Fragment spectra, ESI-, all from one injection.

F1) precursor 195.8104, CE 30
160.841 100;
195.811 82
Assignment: Likely inorganic or metal-containing ion. RT 1.0 min.

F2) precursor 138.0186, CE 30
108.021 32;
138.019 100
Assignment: Best ion formula, uncertain: C6H4NO3-. This scan alone may not settle the call. RT 1.0 min.

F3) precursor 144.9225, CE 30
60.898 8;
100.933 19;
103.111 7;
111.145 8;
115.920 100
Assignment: Likely inorganic or metal-containing ion. RT 1.1 min.

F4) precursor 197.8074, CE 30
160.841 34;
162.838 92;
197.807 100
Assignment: Likely inorganic or metal-containing ion. This scan alone may not settle the call. RT 1.1 min.

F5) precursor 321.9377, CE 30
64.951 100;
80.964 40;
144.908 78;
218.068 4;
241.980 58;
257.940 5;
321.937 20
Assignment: Likely inorganic or metal-containing ion. RT 1.1 min.

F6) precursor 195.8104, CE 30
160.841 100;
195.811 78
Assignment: Likely inorganic or metal-containing ion. This scan alone may not settle the call. RT 1.1 min.

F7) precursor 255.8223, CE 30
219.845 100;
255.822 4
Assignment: Likely inorganic or metal-containing ion. This scan alone may not settle the call. RT 1.1 min.

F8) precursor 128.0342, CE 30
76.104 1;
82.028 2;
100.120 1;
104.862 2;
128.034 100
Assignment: Best ion formula, uncertain: C5H6NO3-. RT 1.1 min.

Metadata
Source: Arabidopsis thaliana
Mass spectrometer: Thermo Q Exactive HF hybrid Orbitrap
Run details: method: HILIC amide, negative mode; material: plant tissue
Data set: Arabidopsis Nit1 knockout metabolomics
